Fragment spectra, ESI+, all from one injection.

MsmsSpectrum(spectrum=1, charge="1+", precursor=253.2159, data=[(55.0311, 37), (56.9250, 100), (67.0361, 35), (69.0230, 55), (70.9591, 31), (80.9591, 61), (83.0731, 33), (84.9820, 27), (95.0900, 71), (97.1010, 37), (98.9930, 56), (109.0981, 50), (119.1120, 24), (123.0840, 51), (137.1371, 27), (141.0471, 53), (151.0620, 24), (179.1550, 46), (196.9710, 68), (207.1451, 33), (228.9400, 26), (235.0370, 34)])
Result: Not annotated. tR 795 s.

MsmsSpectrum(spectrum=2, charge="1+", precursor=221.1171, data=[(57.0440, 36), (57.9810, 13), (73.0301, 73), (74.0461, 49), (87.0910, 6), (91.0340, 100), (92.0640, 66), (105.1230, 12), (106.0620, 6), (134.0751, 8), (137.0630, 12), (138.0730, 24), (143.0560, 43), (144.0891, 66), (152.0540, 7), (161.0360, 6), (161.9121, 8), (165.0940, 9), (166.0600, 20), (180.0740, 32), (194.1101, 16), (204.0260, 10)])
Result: Ion formula C13H17O3+; adduct and structure open. This scan alone may not settle the call. Much of the strong signal is not assigned to this ion. tR 795 s.

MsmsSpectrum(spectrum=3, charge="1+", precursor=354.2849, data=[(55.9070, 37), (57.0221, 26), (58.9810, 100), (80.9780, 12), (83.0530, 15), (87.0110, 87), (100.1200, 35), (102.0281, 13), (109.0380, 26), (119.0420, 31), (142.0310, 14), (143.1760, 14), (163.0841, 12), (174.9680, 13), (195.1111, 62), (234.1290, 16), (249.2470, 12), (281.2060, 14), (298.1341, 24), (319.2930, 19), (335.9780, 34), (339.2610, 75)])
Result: Ion formula C17H40NO6+; adduct and structure open. This scan alone may not settle the call. tR 795 s.

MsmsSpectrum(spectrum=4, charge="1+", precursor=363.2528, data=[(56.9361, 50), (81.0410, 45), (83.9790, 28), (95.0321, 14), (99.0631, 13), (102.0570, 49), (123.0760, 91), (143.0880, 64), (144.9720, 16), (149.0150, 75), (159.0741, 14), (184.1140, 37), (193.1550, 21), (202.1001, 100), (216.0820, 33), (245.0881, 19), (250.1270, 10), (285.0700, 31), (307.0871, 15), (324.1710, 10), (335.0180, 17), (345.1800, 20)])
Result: Ion formula probably C22H35O4+. This scan alone may not settle the call. Much of the strong signal is not assigned to this ion. tR 795 s.

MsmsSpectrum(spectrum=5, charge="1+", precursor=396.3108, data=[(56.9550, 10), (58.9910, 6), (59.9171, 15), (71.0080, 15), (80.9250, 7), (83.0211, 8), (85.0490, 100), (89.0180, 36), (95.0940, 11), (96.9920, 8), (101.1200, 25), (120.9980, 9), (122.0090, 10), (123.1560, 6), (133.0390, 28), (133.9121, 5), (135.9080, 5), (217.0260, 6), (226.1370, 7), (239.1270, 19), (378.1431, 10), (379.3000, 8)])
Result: Ion formula probably C23H42NO4+. tR 796 s.

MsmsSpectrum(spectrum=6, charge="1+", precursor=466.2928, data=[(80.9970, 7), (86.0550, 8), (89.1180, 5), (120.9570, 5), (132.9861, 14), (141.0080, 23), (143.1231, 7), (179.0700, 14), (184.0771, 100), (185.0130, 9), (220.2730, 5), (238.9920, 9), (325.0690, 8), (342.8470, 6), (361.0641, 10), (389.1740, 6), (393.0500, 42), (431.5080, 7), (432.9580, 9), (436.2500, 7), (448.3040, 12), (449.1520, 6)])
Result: Ion formula probably C22H45NO7P+. tR 796 s.

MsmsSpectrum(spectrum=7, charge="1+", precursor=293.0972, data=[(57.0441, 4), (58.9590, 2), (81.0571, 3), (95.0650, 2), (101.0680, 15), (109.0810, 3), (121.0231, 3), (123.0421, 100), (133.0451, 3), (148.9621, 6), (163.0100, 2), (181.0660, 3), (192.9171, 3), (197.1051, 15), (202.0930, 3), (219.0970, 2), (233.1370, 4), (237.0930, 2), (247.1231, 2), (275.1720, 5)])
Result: Ion formula C19H14FO2+; adduct and structure open. This scan alone may not settle the call. Much of the strong signal is not assigned to this ion. tR 796 s.

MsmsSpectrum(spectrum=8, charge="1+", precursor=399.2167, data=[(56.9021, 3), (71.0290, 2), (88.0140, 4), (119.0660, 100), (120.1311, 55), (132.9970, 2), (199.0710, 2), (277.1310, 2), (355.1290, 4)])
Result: Ion formula probably C24H31O5+. This scan alone may not settle the call. Much of the strong signal is not assigned to this ion. tR 796 s.

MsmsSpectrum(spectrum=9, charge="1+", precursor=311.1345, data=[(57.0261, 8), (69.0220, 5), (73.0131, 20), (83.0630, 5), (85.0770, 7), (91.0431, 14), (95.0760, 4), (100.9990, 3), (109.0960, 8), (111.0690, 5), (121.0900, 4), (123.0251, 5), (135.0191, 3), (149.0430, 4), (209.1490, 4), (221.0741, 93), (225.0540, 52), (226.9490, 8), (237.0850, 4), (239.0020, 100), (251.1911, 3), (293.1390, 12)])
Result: Likely siloxane background ion. This scan alone may not settle the call. Confidence 0.93. tR 796 s.

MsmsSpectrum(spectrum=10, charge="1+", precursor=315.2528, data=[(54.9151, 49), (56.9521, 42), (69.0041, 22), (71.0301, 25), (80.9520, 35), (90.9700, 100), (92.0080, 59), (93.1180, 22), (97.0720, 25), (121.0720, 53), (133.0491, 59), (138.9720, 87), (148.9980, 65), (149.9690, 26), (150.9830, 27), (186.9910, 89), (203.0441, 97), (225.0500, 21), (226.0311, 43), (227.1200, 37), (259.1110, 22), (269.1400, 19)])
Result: Ion formula probably C18H35O4+. Much of the strong signal is not assigned to this ion. tR 796 s.

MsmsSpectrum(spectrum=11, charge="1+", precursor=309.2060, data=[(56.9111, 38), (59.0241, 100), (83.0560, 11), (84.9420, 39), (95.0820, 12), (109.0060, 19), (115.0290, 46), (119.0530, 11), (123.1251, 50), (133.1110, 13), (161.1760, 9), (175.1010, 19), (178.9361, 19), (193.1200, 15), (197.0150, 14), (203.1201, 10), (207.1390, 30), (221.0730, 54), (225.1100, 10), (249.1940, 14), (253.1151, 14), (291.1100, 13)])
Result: Ion formula C18H29O4+; adduct and structure open. This scan alone may not settle the call. Much of the strong signal is not assigned to this ion. tR 796 s.

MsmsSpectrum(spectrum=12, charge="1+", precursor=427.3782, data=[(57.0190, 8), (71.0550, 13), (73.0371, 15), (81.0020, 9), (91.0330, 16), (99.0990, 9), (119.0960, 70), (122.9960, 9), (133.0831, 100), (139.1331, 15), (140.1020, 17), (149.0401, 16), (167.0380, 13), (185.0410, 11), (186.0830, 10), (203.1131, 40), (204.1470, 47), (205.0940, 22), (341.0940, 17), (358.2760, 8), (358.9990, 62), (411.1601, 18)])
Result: Ion formula C26H51O4+; adduct and structure open. This scan alone may not settle the call. Much of the strong signal is not assigned to this ion. tR 796 s.

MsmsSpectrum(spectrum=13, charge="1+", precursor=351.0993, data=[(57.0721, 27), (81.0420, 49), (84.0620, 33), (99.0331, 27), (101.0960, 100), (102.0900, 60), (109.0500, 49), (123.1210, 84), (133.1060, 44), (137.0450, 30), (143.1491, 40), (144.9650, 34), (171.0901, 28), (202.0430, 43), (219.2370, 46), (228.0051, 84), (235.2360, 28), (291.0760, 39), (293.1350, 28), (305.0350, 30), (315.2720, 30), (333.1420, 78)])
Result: Unknown. tR 796 s.

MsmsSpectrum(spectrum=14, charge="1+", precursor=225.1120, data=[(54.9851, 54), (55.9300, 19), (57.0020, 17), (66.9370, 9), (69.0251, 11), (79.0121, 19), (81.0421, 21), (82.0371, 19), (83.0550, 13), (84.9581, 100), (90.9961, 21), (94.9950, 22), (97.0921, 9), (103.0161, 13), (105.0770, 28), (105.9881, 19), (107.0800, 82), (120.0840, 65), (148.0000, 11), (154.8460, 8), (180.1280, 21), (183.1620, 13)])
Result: Ion formula C12H17O4+; adduct and structure open. This scan alone may not settle the call. Much of the strong signal is not assigned to this ion. tR 797 s.

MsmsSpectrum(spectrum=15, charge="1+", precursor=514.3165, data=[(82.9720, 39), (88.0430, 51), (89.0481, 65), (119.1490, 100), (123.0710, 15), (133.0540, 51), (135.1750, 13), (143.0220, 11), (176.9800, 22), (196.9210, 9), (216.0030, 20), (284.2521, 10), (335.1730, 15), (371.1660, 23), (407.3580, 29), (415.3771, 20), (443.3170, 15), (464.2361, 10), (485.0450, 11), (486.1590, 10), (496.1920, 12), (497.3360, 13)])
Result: Ion formula probably C30H44NO6+. Much of the strong signal is not assigned to this ion. tR 797 s.

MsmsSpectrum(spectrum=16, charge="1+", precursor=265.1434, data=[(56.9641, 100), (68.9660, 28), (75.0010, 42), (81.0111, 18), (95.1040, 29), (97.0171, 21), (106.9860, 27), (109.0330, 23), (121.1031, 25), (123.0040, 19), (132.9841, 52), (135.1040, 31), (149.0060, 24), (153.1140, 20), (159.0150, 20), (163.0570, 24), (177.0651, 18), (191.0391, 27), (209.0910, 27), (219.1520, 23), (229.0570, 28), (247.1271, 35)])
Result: Ion formula probably C15H21O4+. tR 797 s.

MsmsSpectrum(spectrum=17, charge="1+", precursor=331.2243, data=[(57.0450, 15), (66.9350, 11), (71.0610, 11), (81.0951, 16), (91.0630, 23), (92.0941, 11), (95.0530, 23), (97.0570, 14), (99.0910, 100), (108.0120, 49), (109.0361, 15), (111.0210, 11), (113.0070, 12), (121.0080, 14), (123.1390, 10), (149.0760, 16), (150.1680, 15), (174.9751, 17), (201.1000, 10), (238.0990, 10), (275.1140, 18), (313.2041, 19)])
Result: Unknown. tR 797 s.

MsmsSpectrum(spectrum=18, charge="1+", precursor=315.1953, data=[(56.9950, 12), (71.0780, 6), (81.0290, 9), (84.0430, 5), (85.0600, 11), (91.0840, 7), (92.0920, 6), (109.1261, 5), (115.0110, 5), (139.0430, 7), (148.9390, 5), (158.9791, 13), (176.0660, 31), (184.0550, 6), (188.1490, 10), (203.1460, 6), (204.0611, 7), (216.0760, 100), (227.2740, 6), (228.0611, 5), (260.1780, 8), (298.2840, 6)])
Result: Ion formula probably C20H27O3+. tR 797 s.

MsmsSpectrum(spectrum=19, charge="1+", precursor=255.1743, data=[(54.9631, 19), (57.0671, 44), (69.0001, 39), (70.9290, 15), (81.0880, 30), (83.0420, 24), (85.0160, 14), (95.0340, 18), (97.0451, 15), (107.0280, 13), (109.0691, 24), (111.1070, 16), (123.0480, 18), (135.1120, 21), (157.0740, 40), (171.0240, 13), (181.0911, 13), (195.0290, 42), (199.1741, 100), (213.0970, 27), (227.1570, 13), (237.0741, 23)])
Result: Unassigned. tR 797 s.

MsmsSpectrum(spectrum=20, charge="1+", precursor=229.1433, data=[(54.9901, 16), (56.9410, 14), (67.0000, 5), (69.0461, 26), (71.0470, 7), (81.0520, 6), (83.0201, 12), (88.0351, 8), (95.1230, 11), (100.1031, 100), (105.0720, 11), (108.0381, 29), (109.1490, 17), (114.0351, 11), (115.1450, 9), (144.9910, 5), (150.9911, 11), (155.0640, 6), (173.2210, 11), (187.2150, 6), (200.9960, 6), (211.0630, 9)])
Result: Ion formula probably C12H21O4+. Another ion of the same compound would help confirm this. Much of the strong signal is not assigned to this ion. tR 797 s.

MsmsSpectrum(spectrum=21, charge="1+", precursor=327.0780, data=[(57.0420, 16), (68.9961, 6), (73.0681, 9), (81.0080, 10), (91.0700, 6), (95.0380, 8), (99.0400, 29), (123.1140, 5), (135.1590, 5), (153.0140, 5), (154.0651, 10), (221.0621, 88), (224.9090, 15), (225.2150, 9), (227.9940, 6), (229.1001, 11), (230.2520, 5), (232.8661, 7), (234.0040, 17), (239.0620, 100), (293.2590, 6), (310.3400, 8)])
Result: Precursor loses H3PO4 to 229.1001. tR 798 s.

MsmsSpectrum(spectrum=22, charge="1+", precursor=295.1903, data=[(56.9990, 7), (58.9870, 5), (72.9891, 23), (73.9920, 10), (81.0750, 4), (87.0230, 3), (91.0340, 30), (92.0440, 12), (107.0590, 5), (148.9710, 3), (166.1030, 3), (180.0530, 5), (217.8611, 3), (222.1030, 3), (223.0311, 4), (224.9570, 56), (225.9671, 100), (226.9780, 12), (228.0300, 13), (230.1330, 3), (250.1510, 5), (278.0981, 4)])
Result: Ion formula probably C17H27O4+. Another ion of the same compound would help confirm this. Much of the strong signal is not assigned to this ion. tR 798 s.

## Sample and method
Organism or sample type: Homo sapiens
MS platform: Orbitrap Eclipse
Material: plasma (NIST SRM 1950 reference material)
Method: MS/MS in quadrupole linear ion trap
Study: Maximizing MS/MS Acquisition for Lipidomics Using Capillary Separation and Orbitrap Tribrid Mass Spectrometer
